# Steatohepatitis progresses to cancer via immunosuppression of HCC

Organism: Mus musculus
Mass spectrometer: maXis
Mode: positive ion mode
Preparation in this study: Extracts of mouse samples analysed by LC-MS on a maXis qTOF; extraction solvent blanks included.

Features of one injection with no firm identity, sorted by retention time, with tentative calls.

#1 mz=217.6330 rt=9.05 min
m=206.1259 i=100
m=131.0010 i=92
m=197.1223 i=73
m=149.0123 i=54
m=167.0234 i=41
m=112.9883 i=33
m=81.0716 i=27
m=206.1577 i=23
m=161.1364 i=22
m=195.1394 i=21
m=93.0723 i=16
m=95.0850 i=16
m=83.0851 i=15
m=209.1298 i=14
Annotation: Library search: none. No confident formula.

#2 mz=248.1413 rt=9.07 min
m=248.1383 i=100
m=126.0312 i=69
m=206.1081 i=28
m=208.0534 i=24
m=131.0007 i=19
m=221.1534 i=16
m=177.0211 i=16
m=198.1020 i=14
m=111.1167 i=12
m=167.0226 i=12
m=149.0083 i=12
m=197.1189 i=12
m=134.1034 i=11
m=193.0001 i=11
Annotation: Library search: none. No confident formula. Low-mass fragments fit 111.1167 C8H15+.

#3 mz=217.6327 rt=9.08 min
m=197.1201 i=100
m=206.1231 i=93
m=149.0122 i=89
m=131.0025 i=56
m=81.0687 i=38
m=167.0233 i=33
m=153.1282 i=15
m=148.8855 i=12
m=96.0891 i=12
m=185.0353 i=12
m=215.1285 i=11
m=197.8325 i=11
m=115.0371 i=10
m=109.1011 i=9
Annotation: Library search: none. No confident formula.

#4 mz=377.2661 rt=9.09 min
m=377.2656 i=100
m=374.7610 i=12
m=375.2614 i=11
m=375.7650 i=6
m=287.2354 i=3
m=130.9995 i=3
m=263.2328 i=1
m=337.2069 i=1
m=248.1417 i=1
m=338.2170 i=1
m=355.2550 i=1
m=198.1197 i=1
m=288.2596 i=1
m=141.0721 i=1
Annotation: Ion formula probably C23H37O4+. A better scan would help confirm this.

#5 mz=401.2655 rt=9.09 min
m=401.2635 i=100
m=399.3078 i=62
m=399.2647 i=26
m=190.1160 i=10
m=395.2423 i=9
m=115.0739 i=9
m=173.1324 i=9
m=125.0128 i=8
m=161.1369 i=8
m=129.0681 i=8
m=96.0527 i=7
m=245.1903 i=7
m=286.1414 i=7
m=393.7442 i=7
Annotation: Ion formula probably C23H38NaO4+. A better scan would help confirm this.

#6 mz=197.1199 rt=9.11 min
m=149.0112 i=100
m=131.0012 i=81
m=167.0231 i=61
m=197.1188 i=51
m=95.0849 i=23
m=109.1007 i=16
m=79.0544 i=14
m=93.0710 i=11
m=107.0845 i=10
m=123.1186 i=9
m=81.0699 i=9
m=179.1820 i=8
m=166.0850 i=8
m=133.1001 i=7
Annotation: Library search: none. No confident formula.

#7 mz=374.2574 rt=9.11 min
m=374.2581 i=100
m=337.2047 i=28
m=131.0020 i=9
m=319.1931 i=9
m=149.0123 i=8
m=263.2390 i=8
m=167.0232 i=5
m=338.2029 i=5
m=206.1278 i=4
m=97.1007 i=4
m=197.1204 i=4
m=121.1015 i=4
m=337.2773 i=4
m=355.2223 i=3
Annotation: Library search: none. No confident formula. Low-mass fragments fit 121.1015 C9H13+, 97.1007 C7H13+.

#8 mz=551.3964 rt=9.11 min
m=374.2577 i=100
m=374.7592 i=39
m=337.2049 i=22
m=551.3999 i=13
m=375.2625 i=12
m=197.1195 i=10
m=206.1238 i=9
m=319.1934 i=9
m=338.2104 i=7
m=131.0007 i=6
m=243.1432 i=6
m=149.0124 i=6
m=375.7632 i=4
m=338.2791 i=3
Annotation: Ion formula probably C31H56N2O4P+. This ion alone may not settle the call. (p = 0.52)

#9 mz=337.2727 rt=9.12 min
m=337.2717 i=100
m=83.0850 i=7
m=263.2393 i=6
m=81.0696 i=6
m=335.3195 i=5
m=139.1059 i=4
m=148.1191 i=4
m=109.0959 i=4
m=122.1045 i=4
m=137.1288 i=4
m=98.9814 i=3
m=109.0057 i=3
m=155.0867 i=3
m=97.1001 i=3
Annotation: Ion formula probably C21H37O3+.

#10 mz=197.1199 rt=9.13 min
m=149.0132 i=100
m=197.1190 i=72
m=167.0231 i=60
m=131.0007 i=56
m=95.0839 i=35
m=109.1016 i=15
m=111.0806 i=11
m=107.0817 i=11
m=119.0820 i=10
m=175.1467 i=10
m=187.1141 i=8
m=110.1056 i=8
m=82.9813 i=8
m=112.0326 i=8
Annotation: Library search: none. No confident formula.

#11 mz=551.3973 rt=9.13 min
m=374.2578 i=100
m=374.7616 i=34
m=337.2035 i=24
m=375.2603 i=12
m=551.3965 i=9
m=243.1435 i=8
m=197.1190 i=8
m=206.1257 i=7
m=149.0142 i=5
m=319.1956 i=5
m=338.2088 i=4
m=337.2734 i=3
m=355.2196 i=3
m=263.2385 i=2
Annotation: Ion formula probably C31H56N2O4P+. This ion alone may not settle the call. (p = 0.67)

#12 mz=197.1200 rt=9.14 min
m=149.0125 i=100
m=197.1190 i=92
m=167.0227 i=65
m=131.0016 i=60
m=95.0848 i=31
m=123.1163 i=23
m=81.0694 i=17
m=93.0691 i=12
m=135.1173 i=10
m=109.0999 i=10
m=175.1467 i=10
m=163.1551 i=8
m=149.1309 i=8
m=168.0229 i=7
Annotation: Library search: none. No confident formula.

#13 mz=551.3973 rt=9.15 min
m=374.2580 i=100
m=374.7611 i=40
m=337.2037 i=23
m=551.3983 i=12 <C31H56N2O4P+ (precursor)>
m=375.2609 i=9
m=319.1951 i=7
m=206.1252 i=6
m=243.1416 i=6
m=197.1207 i=6
m=355.2135 i=6 <C18H32N2O3P+>
m=149.0118 i=5
m=338.2088 i=5
m=167.0239 i=4
m=337.2736 i=4
Annotation: Ion formula probably C31H56N2O4P+. This ion alone may not settle the call. (p = 0.56)

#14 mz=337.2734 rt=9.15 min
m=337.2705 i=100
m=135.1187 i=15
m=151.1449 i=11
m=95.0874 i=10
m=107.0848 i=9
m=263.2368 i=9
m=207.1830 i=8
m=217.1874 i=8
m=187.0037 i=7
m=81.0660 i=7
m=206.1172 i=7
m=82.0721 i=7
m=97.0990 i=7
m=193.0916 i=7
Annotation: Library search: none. No confident formula. Low-mass fragments fit 107.0848 C8H11+.

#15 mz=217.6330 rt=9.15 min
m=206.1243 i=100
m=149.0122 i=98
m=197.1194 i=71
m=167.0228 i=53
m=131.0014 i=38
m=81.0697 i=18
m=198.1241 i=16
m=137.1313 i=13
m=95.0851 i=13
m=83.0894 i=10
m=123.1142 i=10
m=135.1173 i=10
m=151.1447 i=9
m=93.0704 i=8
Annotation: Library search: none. No confident formula.

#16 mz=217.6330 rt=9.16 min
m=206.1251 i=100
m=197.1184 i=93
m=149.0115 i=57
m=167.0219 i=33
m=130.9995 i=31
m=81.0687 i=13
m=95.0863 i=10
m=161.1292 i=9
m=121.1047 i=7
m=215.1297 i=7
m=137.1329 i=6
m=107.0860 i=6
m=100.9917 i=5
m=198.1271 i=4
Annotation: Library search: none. No confident formula.

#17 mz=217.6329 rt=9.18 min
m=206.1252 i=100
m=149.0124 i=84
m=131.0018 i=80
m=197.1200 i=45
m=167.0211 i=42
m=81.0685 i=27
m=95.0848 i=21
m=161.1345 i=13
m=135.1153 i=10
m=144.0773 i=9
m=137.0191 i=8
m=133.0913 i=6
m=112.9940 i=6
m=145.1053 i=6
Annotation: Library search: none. No confident formula.

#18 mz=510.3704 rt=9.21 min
m=142.0265 i=100 <C2H9NO4P+>
m=369.3502 i=45 <C27H45+>
m=370.3504 i=14
m=374.2556 i=9
m=161.1333 i=8
m=135.1175 i=5 <C10H15+>
m=147.1153 i=5
m=149.1314 i=5 <C11H17+>
m=510.3670 i=4 <C29H53NO4P+ (precursor)>
m=143.0270 i=4
m=117.0898 i=3
m=371.3584 i=3
m=337.2049 i=3
m=175.1501 i=3
Annotation: [M+H]+ of C29H52NO4P; probably CC(C)CCCC(C)C1CCC2C3CC=C4CC(OP(=O)(O)OCCN)CCC4(C)C3CCC12C or a near isomer. (p = 0.76).
Ranked candidates for C29H52NO4P [M+H]+: CC(C)CCCC(C)C1CCC2C3CC=C4CC(OP(=O)(O)OCCN)CCC4(C)C3CCC12C, p=0.35; none of these, p=0.65

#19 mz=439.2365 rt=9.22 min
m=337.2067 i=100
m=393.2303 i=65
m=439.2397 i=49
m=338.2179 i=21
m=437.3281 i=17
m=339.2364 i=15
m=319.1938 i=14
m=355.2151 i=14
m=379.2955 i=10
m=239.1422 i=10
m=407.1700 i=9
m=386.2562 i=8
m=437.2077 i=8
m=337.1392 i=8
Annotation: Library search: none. Tentative formulas, best first: C21H35N4O4S+, score 0.15. Precursor loses CH2O2 to 393.2303.

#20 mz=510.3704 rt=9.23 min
m=142.0263 i=100 <C2H9NO4P+>
m=369.3501 i=31 <C27H45+>
m=370.3559 i=11
m=149.1333 i=6
m=175.1459 i=6
m=245.2256 i=4 <C18H29+>
m=123.1190 i=4
m=142.0005 i=3
m=341.3017 i=3
m=161.1348 i=3
m=374.2538 i=3
m=107.0846 i=3
m=179.1795 i=3
m=121.1009 i=3
Annotation: [M+H]+ of C29H52NO4P; probably CC(C)CCCC(C)C1CCC2C3CC=C4CC(OP(=O)(O)OCCN)CCC4(C)C3CCC12C or a near isomer. (p = 0.74).
Ranked candidates for C29H52NO4P [M+H]+: CC(C)CCCC(C)C1CCC2C3CC=C4CC(OP(=O)(O)OCCN)CCC4(C)C3CCC12C, p=0.34; none of these, p=0.66

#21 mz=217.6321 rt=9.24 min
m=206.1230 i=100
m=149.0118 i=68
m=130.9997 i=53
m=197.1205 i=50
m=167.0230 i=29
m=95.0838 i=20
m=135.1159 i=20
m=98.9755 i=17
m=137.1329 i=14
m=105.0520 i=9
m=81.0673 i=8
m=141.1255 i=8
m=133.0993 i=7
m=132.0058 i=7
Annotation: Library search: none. No confident formula.

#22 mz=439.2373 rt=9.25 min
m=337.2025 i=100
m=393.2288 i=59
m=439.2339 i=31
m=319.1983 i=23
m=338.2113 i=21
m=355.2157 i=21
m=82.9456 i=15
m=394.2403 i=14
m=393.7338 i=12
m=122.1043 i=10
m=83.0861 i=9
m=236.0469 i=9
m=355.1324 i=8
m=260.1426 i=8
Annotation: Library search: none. No confident formula. Low-mass fragments fit 83.0861 C6H11+.

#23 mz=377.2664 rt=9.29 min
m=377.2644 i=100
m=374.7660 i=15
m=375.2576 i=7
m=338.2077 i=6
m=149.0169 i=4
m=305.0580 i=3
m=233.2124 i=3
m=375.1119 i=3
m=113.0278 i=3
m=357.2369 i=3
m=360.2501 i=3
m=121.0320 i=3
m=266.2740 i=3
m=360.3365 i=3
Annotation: Ion formula probably C21H38NaO4+. This ion alone may not settle the call.

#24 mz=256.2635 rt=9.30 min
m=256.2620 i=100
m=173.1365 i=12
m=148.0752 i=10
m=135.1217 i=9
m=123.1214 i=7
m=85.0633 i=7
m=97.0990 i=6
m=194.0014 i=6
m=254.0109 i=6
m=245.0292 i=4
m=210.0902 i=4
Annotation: Ion formula probably C16H34NO+. A better scan would help confirm this.

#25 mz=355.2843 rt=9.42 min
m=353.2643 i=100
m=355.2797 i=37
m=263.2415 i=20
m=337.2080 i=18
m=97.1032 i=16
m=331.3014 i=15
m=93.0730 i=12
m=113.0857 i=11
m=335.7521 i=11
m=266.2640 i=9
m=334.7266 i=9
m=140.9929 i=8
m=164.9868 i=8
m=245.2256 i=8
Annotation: Ion formula probably C21H39O4+. Some main peaks are unassigned, so the spectrum may be mixed.

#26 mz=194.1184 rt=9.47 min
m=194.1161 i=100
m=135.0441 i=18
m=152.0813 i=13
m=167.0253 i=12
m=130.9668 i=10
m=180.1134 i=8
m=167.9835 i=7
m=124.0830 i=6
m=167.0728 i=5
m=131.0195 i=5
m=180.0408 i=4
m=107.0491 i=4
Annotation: Ion formula probably C11H16NO2+. A better scan would help confirm this.

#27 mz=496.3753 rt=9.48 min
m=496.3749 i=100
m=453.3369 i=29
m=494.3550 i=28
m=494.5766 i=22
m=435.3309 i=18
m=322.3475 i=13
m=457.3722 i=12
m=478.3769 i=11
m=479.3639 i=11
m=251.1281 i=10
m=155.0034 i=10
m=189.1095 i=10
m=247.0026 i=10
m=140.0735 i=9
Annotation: Ion formula C25H55NO6P+; adduct and structure open. A better scan would help confirm this.

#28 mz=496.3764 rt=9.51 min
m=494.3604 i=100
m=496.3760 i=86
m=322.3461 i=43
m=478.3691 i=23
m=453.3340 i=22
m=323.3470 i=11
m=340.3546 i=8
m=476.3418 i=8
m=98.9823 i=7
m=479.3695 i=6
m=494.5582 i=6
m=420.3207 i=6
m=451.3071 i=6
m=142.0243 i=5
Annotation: Ion formula probably C25H55NO6P+. A better scan would help confirm this.

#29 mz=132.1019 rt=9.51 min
m=86.0957 i=100 <C5H12N+ (CH2O2 lost)>
m=132.1020 i=46 <C6H14NO2+ (precursor)>
m=89.0095 i=10
m=120.9074 i=7
m=87.1004 i=6
m=90.8987 i=6
m=115.9617 i=6
m=97.1177 i=4
Annotation: C6H14NO2+; most likely C6H13NO2 as [M+H]+. No structure assigned. Likely class: Carboxylic acids and derivatives. A better scan would help confirm this. (p = 0.93).
Ranked candidates for C6H13NO2 [M+H]+: Leucine, CC(C)CC(N)C(=O)O, p=0.47; Isoleucine, CCC(C)C(N)C(=O)O, p=0.06; none of these, p=0.47
